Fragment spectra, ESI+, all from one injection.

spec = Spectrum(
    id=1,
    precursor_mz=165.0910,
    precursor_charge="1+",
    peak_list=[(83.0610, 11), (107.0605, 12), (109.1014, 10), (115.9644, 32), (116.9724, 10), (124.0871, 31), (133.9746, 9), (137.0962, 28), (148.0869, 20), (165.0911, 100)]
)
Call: Best ion formula, uncertain: C10H13O2+. tR 8.7 min.

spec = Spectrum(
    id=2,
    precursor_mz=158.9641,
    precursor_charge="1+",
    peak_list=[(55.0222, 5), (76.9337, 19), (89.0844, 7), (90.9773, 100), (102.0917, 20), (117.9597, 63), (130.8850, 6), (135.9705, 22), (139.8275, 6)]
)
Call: Reads as inorganic or metal-containing ion. (p = 0.80). tR 8.6 min.

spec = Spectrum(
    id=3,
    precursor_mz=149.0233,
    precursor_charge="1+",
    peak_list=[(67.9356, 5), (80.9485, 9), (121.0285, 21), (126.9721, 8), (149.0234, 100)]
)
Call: Best ion formula, uncertain: C8H5O3+. tR 8.5 min.

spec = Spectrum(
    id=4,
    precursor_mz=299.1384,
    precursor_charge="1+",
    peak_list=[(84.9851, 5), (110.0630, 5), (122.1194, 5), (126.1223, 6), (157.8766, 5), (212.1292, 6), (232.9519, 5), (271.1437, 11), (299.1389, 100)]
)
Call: Best ion formula, uncertain: C17H19N2O3+. This scan alone may not settle the call. tR 8.7 min.

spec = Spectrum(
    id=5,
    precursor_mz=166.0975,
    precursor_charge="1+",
    peak_list=[(83.0612, 9, "C4H7N2+ (loss of C4H5NO)"), (84.0450, 15, "C4H6NO+ (loss of C4H6N2)"), (107.0611, 8, "C6H7N2+ (loss of C2H5NO)"), (115.9645, 56), (116.9724, 19), (124.0873, 100, "C6H10N3+ (loss of C2H2O)"), (125.0717, 8, "C6H9N2O+ (loss of C2H3N)"), (133.9752, 22), (148.0869, 10, "C8H10N3+ (loss of H2O)"), (166.0975, 40, "C8H12N3O+ (precursor)")]
)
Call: Likely formula C8H11N3O ([M+H]+, ion C8H12N3O+). This scan alone may not settle the call. (p = 0.88). tR 9.2 min.

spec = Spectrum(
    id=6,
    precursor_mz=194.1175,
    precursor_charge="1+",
    peak_list=[(58.0660, 16, "C3H8N+ (loss of C8H8O2)"), (107.0489, 4, "C7H7O+ (loss of C4H9NO)"), (135.0442, 57, "C8H7O2+ (loss of C3H9N)"), (194.1175, 100, "C11H16NO2+ (precursor)")]
)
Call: Tentatively (4-carboxyphenyl)methyl-trimethylazanium, C[N+](C)(C)Cc1ccc(C(=O)O)cc1 (C11H16NO2, [M]+). (p = 0.58). tR 8.4 min.
Possible structures for C11H16NO2 [M]+ (probability): (4-carboxyphenyl)methyl-trimethylazanium, C[N+](C)(C)Cc1ccc(C(=O)O)cc1 58%; (3-carboxyphenyl)methyl-trimethylazanium, C[N+](C)(C)Cc1cccc(C(=O)O)c1 6%; not listed 36%

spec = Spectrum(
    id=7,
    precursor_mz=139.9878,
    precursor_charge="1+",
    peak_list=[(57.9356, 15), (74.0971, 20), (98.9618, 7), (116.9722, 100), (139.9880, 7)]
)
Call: Reads as inorganic or metal-containing ion. (p = 0.80). tR 8.7 min.

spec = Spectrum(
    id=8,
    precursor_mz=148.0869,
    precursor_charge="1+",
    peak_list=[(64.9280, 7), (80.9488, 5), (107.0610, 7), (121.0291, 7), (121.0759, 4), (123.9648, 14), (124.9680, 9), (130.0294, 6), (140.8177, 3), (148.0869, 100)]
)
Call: Best ion formula, uncertain: C8H10N3+. tR 8.9 min.

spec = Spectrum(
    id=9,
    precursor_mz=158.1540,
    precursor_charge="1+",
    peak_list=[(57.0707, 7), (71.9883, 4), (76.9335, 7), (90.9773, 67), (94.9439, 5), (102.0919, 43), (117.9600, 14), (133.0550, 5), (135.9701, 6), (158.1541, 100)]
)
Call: Likely formula C9H19NO ([M+H]+, ion C9H20NO+). tR 9.1 min.

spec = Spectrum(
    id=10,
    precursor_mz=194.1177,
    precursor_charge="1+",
    peak_list=[(58.0660, 15, "C3H8N+ (loss of C8H8O2)"), (135.0443, 52, "C8H7O2+ (loss of C3H9N)"), (155.0974, 4), (194.1176, 100, "C11H16NO2+ (precursor)")]
)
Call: Likely formula C11H15NO2 ([M+H]+, ion C11H16NO2+). (p = 0.89). tR 8.9 min.
Possible structures for C11H15NO2 [M+H]+ (probability): 1,3-Benzodioxolylbutanamine, CCC(N)Cc1ccc2c(c1)OCO2 13%; 3-[[ethyl(methyl)amino]methyl]benzoic acid, CCN(C)Cc1cccc(C(=O)O)c1 4%; not listed 83%

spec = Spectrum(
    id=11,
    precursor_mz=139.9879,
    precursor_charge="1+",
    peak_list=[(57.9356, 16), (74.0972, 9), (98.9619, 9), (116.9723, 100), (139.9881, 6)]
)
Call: Reads as nickel adduct ion (NiC4H6N2+). (p = 0.60). tR 9.2 min.

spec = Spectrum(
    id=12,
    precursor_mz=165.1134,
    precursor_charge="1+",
    peak_list=[(83.0609, 33, "C4H7N2+ (loss of C4H6N2)"), (107.0609, 34, "C6H7N2+ (loss of C2H6N2)"), (115.9644, 100), (116.9723, 32), (124.0871, 81, "C6H10N3+ (loss of C2H3N)"), (125.0714, 6), (125.0820, 7, "C5H9N4+ (loss of C3H4)"), (133.9748, 36), (148.0868, 38, "C8H10N3+ (loss of NH3)"), (165.1137, 37, "C8H13N4+ (precursor)")]
)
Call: Best ion formula, uncertain: C8H13N4+. (p = 0.88). tR 8.6 min.

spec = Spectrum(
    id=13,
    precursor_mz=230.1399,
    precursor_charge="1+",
    peak_list=[(116.1315, 4), (148.0874, 17, "C8H10N3+ (loss of C4H6N2)"), (198.8077, 4), (230.1404, 100, "C12H16N5+ (precursor)")]
)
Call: Likely formula C12H15N5 ([M+H]+, ion C12H16N5+). (p = 0.86). tR 8.9 min.

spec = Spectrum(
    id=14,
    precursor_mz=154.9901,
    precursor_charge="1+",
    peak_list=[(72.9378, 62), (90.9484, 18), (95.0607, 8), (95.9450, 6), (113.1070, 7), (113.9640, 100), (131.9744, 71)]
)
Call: Reads as inorganic or metal-containing ion. (p = 0.80). tR 8.9 min.

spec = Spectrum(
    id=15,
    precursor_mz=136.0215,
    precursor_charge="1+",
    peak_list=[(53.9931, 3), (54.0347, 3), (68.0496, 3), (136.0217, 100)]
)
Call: Best ion formula, uncertain: C7H6NS+. tR 9.4 min.

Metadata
Source: Rattus norvegicus
Instrument: Q Exactive
Study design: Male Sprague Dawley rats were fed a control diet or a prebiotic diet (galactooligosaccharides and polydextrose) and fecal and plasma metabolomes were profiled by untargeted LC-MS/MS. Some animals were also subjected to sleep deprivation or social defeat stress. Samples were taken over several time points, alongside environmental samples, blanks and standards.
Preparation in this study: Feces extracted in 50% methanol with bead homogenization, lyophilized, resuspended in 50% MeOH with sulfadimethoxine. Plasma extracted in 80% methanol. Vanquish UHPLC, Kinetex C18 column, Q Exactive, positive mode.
Run details: strain: Sprague Dawley; treatment: prebiotic diet (GOS and polydextrose); method: C18 reverse phase, positive mode, Q Exactive; sleep: sleep deprivation; material: feces; latitude and longitude as deposited: 42.06 N, 87.67 W; time: time point 4; extract: methanol-water methanol-water (1:1)
Study: ONR Primary - Stool and Plasma
Repository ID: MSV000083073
